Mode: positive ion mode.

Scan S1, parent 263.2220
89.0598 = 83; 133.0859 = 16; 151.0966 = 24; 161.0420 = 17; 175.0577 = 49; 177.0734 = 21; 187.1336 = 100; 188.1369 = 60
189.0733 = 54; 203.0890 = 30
Likely formula C14H30O4 ([M+H]+, ion C14H31O4+). Observed at 580 s.

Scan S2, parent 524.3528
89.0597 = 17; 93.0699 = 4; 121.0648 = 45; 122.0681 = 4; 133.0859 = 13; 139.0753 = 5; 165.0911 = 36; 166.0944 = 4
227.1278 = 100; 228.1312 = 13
By mass alone: 133.0859 C6H13O3+, 121.0648 C8H9O+, 89.0597 C4H9O2+. Possible markers: 89.0597 (polyethylene glycol unit). Formula: undetermined. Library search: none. Observed at 580 s.

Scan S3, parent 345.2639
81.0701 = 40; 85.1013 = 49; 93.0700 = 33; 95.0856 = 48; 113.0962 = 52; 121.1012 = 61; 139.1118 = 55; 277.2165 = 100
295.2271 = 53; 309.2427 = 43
Neutral losses: 2 H2O to 309.2427. Main product ions: 277.2165 C18H29O2+, 139.1118 C9H15O+, 121.1012 C9H13+. A weak lead: FA 18:1;O3 methyl ester, C19H36O5, [M+H]+. Observed at 581 s.

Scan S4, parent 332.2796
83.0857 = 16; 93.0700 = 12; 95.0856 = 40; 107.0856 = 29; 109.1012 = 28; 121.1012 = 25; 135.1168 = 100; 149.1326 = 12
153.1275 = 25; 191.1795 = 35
Fragment formulas: 153.1275 C10H17O+, 135.1168 C10H15+, 121.1012 C9H13+, 109.1012 C8H13+, 107.0856 C8H11+, 95.0856 C7H11+. Likely formula C18H34O4 ([M+NH4]+, ion C18H38NO4+). Observed at 584 s.
Structure candidates for C18H34O4 [M+NH4]+, most likely first: CC(C)CC(C)(C#CC(C)(CC(C)C)OCCO)OCCO (0.29) | something else (0.71)

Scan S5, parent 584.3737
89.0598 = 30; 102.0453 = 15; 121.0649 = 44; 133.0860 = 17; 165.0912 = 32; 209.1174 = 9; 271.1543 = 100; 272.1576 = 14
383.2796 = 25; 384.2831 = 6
By mass alone: 133.0860 C6H13O3+, 121.0649 C8H9O+, 89.0598 C4H9O2+. Possible markers: 133.0860 (polyethylene glycol unit), 89.0598 (polyethylene glycol unit). Formula: undetermined. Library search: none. Observed at 584 s.

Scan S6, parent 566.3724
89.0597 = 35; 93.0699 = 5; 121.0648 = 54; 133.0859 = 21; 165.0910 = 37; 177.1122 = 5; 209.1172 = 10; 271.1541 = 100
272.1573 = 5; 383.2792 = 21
By mass alone: 133.0859 C6H13O3+, 121.0648 C8H9O+, 89.0597 C4H9O2+. Possible markers: 133.0859 (polyethylene glycol unit), 89.0597 (polyethylene glycol unit). Formula candidates: C28H56NO8S+, score 0.12. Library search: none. Observed at 585 s.

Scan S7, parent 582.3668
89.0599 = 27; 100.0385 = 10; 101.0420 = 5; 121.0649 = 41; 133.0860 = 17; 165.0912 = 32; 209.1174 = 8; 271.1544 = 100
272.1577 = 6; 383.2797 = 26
By mass alone: 133.0860 C6H13O3+, 121.0649 C8H9O+, 89.0599 C4H9O2+. Possible markers: 133.0860 (polyethylene glycol unit), 89.0599 (polyethylene glycol unit). Formula: undetermined. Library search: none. Observed at 585 s.

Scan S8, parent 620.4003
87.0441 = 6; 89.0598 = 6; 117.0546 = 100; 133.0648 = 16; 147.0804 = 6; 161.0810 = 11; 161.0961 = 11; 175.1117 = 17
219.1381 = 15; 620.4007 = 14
Formula candidates: C31H58NO11+, score 0.72. If right, neutral C31H54O11, [M+NH4]+. If C31H58NO11+: assigned ions: 175.1117 C12H15O+, 117.0546 C5H9O3+. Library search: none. Observed at 585 s.

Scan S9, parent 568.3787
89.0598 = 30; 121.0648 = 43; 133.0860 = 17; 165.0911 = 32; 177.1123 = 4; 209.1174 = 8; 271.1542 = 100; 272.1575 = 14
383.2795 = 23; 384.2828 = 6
By mass alone: 133.0860 C6H13O3+, 121.0648 C8H9O+, 89.0598 C4H9O2+. Possible markers: 133.0860 (polyethylene glycol unit), 89.0598 (polyethylene glycol unit). Formula: undetermined. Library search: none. Observed at 586 s.

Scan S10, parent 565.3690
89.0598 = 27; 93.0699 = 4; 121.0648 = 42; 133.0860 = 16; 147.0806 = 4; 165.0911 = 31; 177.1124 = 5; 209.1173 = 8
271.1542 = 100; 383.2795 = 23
By mass alone: 133.0860 C6H13O3+, 121.0648 C8H9O+, 89.0598 C4H9O2+. Possible markers: 133.0860 (polyethylene glycol unit), 89.0598 (polyethylene glycol unit). Formula candidates: C27H53N2O10+, score 0.39. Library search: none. Observed at 586 s.

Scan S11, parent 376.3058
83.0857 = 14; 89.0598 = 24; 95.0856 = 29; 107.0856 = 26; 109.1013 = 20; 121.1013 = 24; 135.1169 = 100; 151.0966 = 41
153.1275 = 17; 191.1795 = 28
Peaks explained: 191.1795 C14H23+, 151.0966 C6H15O4+, 135.1169 C10H15+, 95.0856 C7H11+. Likely formula C20H38O5 ([M+NH4]+, ion C20H42NO5+). Observed at 587 s.

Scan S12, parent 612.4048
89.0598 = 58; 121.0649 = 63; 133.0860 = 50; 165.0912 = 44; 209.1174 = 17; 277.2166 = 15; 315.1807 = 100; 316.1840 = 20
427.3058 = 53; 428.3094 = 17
By mass alone: 133.0860 C6H13O3+, 121.0649 C8H9O+, 89.0598 C4H9O2+. Possible markers: 133.0860 (polyethylene glycol unit), 89.0598 (polyethylene glycol unit). Formula candidates: C33H59NO7P+, score 0.16. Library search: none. Observed at 589 s.

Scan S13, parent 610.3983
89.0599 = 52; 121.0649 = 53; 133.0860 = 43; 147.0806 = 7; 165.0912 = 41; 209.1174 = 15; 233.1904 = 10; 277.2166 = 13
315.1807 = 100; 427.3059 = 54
By mass alone: 133.0860 C6H13O3+, 121.0649 C8H9O+, 89.0599 C4H9O2+. Possible markers: 133.0860 (polyethylene glycol unit), 89.0599 (polyethylene glycol unit). Formula: undetermined. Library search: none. Observed at 589 s.

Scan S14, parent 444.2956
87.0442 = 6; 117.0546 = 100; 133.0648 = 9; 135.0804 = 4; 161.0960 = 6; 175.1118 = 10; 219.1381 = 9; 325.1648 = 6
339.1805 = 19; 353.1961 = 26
Likely formula C23H38O7 ([M+NH4]+, ion C23H42NO7+). This scan alone may not settle the call. Observed at 590 s.

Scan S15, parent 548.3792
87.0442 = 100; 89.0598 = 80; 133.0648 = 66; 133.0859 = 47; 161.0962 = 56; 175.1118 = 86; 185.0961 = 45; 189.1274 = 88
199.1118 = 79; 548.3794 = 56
Formula candidates: C28H54NO9+, score 0.81. If C28H54NO9+: fragments: 189.1274 C13H17O+, 175.1118 C12H15O+, 87.0442 C4H7O2+. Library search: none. Observed at 590 s.

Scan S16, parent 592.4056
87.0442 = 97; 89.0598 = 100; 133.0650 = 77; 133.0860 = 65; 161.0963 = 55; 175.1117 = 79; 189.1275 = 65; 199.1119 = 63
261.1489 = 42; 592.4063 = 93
Likely formula C30H54O10 ([M+NH4]+, ion C30H58NO10+). This scan alone may not settle the call. Observed at 591 s.

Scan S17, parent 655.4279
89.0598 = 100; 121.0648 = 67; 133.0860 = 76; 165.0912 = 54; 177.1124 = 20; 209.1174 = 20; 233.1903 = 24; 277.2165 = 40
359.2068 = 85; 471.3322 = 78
Formula candidates: C33H59N4O9+, score 0.73. If right, neutral C33H58N4O9, [M+H]+. If C33H59N4O9+: peaks explained: 471.3322 C26H47O7+, 277.2165 C18H29O2+, 165.0912 C10H13O2+, 121.0648 C8H9O+. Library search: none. Observed at 591 s.

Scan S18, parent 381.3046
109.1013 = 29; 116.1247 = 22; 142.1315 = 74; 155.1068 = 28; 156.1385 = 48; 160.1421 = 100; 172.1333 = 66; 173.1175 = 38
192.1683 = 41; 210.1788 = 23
By mass alone: 173.1175 C9H17O3+, 172.1333 C9H18NO2+, 156.1385 C9H18NO+. Formula: undetermined. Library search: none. Observed at 591 s.

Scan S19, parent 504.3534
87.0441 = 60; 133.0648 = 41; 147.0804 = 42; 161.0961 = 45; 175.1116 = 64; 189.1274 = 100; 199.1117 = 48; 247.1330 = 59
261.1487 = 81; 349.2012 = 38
Best ion formula, uncertain: C26H50NO8+. This spectrum alone may not be enough to confirm it. Observed at 592 s.

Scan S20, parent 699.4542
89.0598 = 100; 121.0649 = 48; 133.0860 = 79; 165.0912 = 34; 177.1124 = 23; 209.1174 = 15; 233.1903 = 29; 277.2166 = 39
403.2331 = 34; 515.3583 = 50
By mass alone: 133.0860 C6H13O3+, 121.0649 C8H9O+, 89.0598 C4H9O2+. Possible markers: 133.0860 (polyethylene glycol unit), 89.0598 (polyethylene glycol unit). Formula candidates: C35H63N4O10+, score 0.39. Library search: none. Observed at 593 s.

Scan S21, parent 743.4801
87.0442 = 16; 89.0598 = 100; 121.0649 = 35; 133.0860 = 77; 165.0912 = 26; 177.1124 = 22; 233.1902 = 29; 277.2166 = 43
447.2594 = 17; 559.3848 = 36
By mass alone: 133.0860 C6H13O3+, 121.0649 C8H9O+, 89.0598 C4H9O2+. Possible markers: 133.0860 (polyethylene glycol unit), 89.0598 (polyethylene glycol unit). Formula candidates: C37H67N4O11+, score 0.17. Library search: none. Observed at 593 s.

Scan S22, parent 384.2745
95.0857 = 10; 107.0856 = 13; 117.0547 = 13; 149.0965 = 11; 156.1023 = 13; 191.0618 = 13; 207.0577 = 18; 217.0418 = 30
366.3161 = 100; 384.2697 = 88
The ion is C21H38NO5+. This scan alone may not settle the call. Observed at 593 s.

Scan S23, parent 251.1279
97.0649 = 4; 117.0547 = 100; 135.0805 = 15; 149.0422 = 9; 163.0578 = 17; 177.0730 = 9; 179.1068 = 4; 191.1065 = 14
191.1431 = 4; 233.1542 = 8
Neutral losses: C2H4O2 to 191.1065. Fragments: 135.0805 C9H11O+, 117.0547 C5H9O3+. Likely formula C14H18O4 ([M+H]+, ion C14H19O4+). Observed at 595 s.
Structure candidates for C14H18O4 [M+H]+, most likely first: (2-benzyl-2-methyl-1,3-dioxolan-4-yl)methyl acetate, CC(=O)OCC1COC(C)(Cc2ccccc2)O1 (0.09) | [2-(1-phenylethyl)-1,3-dioxolan-4-yl]methyl acetate, CC(=O)OCC1COC(C(C)c2ccccc2)O1 (0.05) | COC(=O)CC1COC(C)(c2ccccc2C)O1 (0.05) | something else (0.81)

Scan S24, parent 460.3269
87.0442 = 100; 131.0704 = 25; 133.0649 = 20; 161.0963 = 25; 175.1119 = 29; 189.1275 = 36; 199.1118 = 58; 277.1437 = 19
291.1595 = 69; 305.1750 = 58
Best ion formula, uncertain: C24H46NO7+. Another ion of the same compound would help confirm this. Observed at 595 s.

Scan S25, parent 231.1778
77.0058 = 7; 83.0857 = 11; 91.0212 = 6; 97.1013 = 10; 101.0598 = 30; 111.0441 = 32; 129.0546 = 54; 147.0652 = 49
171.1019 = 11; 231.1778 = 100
The ion is C13H27OS+. This scan alone may not settle the call. Much of the strong signal is not assigned to this ion. Observed at 596 s.

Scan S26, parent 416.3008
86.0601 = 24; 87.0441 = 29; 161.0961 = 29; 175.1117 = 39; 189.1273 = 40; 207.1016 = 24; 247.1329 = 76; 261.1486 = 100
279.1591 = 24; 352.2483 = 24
The ion is C22H42NO6+. This scan alone may not settle the call. Observed at 598 s.

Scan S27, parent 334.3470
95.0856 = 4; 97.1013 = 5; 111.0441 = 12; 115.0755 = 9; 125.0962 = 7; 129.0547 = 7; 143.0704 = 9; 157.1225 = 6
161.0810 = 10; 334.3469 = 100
By mass alone: 129.0547 C6H9O3+, 115.0755 C6H11O2+, 111.0441 C6H7O2+. Formula: undetermined. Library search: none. Observed at 600 s.

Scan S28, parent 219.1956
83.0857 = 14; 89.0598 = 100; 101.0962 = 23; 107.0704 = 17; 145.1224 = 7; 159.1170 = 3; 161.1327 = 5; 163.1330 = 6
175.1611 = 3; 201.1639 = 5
Main product ions: 145.1224 C8H17O2+, 107.0704 C4H11O3+, 101.0962 C6H13O+, 83.0857 C6H11+. [M+H]+ of C12H26O3; a weak lead is 1-[2-(2-butoxyethoxy)ethoxy]butane, CCCCOCCOCCOCCCC or something close to it. Observed at 602 s.

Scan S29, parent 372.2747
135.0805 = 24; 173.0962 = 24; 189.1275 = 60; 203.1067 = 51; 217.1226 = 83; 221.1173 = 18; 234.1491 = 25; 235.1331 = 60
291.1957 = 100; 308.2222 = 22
The ion is C20H38NO5+. This scan alone may not settle the call. Observed at 603 s.

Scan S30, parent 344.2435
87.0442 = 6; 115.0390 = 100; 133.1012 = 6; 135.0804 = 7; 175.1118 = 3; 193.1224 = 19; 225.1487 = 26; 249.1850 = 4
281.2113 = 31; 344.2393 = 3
Fragments: 281.2113 C17H29O3+, 115.0390 C5H7O3+. Best ion formula, uncertain: C18H34NO5+. Observed at 603 s.

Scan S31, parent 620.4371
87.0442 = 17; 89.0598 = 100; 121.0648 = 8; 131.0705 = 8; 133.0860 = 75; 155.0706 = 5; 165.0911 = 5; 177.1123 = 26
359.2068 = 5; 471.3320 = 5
Assigned ions: 177.1123 C8H17O4+, 133.0860 C6H13O3+, 89.0598 C4H9O2+, 87.0442 C4H7O2+. [M+NH4]+ of C32H58O10; a weak lead is CCCCCCCCc1ccc(OCCOCCOCCOCCOCCOCCOCCOCCOCCO)cc1 or something close to it. Class: Benzene and substituted derivatives. Observed at 605 s.
Structure candidates for C32H58O10 [M+NH4]+, most likely first: Igepal CA, CC(C)(C)CC(C)(C)c1ccc(OCCOCCOCCOCCOCCOCCOCCOCCOCCO)cc1 (0.30) | CCCCCCCCc1ccc(OCCOCCOCCOCCOCCOCCOCCOCCOCCO)cc1 (0.14) | something else (0.56)

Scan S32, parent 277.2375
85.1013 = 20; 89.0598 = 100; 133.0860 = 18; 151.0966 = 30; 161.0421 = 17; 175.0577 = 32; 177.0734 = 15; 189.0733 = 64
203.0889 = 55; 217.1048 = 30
Fragments: 151.0966 C6H15O4+, 85.1013 C6H13+. Likely formula C15H32O4 ([M+H]+, ion C15H33O4+). Observed at 606 s.

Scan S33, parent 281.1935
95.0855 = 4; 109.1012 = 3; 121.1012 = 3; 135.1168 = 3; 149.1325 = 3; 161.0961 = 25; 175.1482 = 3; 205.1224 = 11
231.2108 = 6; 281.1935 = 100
By mass alone: 149.1325 C11H17+, 109.1012 C8H13+, 95.0855 C7H11+. Formula: undetermined. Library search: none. Observed at 609 s.

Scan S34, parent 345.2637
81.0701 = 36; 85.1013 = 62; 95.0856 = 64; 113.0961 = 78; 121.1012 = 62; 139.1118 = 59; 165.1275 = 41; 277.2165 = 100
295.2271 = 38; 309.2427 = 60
Neutral losses: 2 H2O to 309.2427. Assigned ions: 277.2165 C18H29O2+, 113.0961 C7H13O+. A weak lead: FA 18:1;O3 methyl ester, C19H36O5, [M+H]+. Observed at 610 s.

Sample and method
Source given for the study: environmental samples
Mass spectrometer: Q Exactive
Study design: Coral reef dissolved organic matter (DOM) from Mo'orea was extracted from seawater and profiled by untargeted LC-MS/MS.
Material: seawater DOM (PPL extract)
Setting: coral reef, Mo'orea
Method: Q Exactive LC-MS/MS, PPL extract
Title: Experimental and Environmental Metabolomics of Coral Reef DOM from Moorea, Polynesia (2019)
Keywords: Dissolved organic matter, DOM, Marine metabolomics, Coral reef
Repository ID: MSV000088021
